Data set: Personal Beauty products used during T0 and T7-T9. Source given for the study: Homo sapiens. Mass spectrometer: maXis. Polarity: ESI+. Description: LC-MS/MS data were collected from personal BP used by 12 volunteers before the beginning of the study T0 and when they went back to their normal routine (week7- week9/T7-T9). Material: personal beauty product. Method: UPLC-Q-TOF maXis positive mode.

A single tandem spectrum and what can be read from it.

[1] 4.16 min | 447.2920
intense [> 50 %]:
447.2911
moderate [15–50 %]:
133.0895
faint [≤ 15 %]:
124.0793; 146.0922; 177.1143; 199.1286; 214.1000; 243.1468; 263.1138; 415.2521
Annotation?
Composition C21H44NaO8+; not identified further. This ion alone may not settle the call.
